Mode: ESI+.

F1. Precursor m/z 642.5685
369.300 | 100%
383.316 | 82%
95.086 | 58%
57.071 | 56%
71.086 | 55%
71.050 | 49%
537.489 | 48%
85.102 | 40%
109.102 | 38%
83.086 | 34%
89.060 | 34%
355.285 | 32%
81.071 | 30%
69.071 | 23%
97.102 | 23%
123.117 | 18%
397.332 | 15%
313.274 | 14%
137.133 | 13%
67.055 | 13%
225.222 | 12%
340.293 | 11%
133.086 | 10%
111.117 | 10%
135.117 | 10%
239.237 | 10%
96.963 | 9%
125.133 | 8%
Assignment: Assigned ions: 383.316 C23H43O4+, 95.086 C7H11+, 71.086 C5H11+, 57.071 C4H9+. The ion is C38H76NO6+. Likely class: Glycerolipids. Confidence 0.99. Elutes at 14.9 min. CE 27.5.

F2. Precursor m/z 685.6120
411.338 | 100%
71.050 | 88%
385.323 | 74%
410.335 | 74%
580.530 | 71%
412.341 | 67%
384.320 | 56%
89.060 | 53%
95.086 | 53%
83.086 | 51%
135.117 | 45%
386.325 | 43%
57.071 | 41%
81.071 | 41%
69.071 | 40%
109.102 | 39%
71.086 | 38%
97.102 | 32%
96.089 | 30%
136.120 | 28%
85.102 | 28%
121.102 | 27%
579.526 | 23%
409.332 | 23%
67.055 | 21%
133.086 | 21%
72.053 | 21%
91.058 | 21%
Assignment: Fragments with one fitting formula: 109.102 C8H13+, 95.086 C7H11+, 89.060 C4H9O2+, 83.086 C6H11+, 81.071 C6H9+, 71.050 C4H7O+, 69.071 C5H9+, 57.071 C4H9+. Possible markers: 89.060 (polyethylene glycol unit). Elutes at 15.3 min. CE 27.5.

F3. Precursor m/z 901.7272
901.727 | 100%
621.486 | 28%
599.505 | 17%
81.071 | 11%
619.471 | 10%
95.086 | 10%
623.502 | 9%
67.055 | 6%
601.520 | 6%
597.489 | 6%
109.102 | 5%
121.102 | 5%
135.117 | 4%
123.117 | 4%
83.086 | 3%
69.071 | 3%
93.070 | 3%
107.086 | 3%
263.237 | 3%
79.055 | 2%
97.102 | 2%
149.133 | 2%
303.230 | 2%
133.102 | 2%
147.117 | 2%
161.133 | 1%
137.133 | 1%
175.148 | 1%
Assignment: Tentative composition C57H98NaO6+. Elutes at 18.7 min. CE 27.5.

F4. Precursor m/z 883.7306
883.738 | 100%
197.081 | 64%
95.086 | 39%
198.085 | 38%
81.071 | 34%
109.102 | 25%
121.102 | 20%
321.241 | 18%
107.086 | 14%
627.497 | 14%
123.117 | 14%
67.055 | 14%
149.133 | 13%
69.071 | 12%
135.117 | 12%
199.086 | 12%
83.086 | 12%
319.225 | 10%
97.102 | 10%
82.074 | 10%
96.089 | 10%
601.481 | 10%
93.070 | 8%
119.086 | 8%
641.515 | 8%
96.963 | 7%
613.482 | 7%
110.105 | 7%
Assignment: Fragments with one fitting formula: 149.133 C11H17+, 109.102 C8H13+, 107.086 C8H11+, 95.086 C7H11+, 83.086 C6H11+, 81.071 C6H9+, 69.071 C5H9+, 67.055 C5H7+. Elutes at 17.6 min. CE 27.5.

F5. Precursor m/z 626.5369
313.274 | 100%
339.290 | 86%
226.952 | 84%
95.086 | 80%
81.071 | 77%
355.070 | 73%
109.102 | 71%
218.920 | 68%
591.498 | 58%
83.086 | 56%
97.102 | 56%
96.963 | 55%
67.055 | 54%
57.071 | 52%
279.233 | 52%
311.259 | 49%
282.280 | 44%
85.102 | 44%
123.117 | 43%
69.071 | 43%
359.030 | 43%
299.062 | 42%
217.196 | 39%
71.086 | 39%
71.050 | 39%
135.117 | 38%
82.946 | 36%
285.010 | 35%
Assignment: Assigned ions: 339.290 C21H39O3+, 95.086 C7H11+. The ion is C37H72NO6+. Likely class: Glycerolipids. Confidence 0.98. Elutes at 11.2 min. CE 27.5.

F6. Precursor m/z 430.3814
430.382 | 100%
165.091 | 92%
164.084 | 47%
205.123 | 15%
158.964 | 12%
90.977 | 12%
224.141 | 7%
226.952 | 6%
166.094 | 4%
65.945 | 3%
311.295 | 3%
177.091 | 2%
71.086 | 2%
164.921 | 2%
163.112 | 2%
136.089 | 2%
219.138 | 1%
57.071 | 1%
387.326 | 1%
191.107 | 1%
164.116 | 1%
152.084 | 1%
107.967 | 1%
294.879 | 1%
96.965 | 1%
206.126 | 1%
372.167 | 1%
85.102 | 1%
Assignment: Ranked ion formulas (unconfirmed): C25H53NO2P+ 0.16. Elutes at 9.6 min. CE 27.5.

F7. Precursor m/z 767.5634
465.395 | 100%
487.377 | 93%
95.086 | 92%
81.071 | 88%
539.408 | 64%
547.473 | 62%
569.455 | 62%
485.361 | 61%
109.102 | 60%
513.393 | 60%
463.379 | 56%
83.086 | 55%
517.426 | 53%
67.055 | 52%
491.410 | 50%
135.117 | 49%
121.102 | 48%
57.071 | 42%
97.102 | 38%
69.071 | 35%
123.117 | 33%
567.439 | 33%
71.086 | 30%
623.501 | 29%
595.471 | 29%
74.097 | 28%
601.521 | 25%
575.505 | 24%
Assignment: Tentative composition C46H80KO6+. The spectrum may be mixed. Elutes at 16.4 min. CE 27.5.

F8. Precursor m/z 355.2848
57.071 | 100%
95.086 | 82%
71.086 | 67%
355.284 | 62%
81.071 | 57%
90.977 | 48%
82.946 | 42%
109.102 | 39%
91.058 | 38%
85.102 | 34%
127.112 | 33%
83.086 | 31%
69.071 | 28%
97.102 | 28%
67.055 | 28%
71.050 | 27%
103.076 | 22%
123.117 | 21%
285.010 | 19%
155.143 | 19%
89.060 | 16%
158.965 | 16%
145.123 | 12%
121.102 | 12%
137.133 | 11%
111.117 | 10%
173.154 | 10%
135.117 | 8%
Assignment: Fragments with one fitting formula: 127.112 C8H15O+, 109.102 C8H13+, 95.086 C7H11+, 85.102 C6H13+, 83.086 C6H11+, 81.071 C6H9+, 71.086 C5H11+, 69.071 C5H9+. Elutes at 12.6 min. CE 27.5.

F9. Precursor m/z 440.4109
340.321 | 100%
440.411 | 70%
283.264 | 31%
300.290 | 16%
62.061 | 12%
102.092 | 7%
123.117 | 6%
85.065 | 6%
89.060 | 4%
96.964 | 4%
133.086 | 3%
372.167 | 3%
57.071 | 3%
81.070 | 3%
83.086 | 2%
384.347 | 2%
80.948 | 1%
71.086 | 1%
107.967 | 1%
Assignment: Assigned ions: 300.290 C18H38NO2+, 283.264 C18H35O2+, 102.092 C5H12NO+, 62.061 C2H8NO+. Likely formula C27H53NO3 ([M+H]+, ion C27H54NO3+). Elutes at 3.7 min. CE 27.5.

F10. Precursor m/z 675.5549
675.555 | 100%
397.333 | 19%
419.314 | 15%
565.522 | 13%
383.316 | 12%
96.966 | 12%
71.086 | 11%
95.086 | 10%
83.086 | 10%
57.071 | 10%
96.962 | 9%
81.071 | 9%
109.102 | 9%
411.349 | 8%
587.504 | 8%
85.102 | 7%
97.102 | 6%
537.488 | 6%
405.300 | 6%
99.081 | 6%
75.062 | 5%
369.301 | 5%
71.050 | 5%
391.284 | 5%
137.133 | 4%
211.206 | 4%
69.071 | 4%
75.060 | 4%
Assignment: Assigned ions: 419.314 C24H44NaO4+, 397.333 C24H45O4+. Tentative composition C40H76NaO6+. Confidence 0.66. Elutes at 15.9 min. CE 27.5.

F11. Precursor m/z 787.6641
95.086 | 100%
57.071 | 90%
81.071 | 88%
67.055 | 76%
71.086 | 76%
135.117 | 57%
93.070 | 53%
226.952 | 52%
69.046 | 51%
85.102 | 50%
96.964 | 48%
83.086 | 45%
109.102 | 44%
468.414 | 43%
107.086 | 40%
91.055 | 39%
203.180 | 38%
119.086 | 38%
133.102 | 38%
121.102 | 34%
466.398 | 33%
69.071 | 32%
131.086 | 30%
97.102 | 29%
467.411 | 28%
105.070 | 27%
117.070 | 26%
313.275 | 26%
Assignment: Tentative composition C49H88NO6+. Elutes at 16.3 min. CE 27.5.

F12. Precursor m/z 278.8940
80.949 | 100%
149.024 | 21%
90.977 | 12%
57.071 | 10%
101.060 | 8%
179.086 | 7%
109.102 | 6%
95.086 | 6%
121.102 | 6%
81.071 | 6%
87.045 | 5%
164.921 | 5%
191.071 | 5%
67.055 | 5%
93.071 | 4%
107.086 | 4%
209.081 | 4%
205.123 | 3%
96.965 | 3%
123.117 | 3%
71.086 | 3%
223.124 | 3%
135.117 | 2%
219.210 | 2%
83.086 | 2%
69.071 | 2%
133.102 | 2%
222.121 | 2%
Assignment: Unassigned. The spectrum may be mixed. Elutes at 1.4 min. CE 27.5.

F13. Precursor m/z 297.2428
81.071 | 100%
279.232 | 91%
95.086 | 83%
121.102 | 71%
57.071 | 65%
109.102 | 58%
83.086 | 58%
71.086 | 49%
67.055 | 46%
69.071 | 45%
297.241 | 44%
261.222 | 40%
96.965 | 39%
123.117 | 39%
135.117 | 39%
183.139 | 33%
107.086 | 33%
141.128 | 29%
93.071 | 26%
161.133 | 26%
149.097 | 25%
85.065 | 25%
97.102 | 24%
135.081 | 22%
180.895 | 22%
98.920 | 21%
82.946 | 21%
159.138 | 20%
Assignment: Losses from the precursor: H2O to 279.232, 2 H2O to 261.222. A weak lead: FA 18:2;O, C18H32O3, [M+H]+. Confidence 0.53. Elutes at 5.7 min. CE 27.5.

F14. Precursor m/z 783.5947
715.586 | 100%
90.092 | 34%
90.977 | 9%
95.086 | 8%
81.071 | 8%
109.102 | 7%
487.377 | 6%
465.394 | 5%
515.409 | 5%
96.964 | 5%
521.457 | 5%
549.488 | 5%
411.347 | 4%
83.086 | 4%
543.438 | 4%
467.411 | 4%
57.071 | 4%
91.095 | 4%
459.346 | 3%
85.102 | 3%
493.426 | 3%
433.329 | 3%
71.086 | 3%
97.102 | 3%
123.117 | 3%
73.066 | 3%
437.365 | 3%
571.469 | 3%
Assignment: Tentative composition C47H84KO6+. Another ion of the same compound would help confirm this. Elutes at 16.2 min. CE 27.5.

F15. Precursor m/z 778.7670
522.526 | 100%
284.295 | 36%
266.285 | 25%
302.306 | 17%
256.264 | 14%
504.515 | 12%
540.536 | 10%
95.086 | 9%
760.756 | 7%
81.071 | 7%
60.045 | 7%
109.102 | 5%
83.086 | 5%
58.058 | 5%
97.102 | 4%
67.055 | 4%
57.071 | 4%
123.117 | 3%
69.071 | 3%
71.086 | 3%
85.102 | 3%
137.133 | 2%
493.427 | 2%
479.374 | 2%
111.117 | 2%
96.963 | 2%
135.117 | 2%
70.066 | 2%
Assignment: Likely formula C50H99NO4 ([M+H]+, ion C50H100NO4+). Likely class: Fatty Acyls. Confidence 0.80. Elutes at 19.3 min. CE 27.5.
Structure candidates for C50H99NO4 [M+H]+, most likely first: CCCCCCCCCCCCCCCC(=O)NC(COC(=O)CCCCCCCCCCCCCCC)C(O)CCCCCCCCCCCCCCC (in silico) (0.20); other (0.80)

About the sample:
Sample origin: Homo sapiens
MS platform: Thermo Q Exactive Orbitrap
Material: adipose tissue
Clinical group: healthy
Extract: hexane phase (neutral lipids)
This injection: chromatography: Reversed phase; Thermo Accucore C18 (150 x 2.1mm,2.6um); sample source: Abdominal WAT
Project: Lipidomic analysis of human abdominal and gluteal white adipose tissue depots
